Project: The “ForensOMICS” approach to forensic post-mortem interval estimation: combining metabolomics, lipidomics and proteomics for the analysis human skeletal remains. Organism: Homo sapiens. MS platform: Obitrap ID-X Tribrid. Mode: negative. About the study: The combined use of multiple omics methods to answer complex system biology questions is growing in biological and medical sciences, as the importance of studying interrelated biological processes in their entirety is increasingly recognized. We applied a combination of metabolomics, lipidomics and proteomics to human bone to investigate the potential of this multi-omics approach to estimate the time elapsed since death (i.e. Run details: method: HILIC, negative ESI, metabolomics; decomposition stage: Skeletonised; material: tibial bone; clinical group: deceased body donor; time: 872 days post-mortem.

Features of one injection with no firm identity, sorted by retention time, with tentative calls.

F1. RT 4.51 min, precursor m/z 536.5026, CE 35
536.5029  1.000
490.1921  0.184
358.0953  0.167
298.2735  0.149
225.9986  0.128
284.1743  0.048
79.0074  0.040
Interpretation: Ion C34H66NO3-, likely [M-H]- of C34H67NO3; structure open. The spectrum may be mixed.

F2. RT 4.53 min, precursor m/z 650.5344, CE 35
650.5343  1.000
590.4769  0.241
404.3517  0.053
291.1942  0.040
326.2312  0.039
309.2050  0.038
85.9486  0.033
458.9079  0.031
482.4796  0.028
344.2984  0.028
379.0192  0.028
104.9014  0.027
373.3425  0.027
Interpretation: Candidate ion formulas, none certain: C39H72NO6-, score 0.81. If C39H72NO6-: main product ions: 590.4769 C36H64NO5-, 404.3517 C26H46NO2-, 373.3425 C26H45O-, 326.2312 C18H32NO4-, 309.2050 C18H29O4-, 291.1942 C18H27O3-.

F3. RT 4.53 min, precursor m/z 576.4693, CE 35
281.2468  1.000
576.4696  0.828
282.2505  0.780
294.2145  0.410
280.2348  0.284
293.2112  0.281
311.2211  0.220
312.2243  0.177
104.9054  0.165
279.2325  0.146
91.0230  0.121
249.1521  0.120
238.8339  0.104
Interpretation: Best ion formula, uncertain: C36H63O5-. The selected precursor is its M+1 isotope peak.
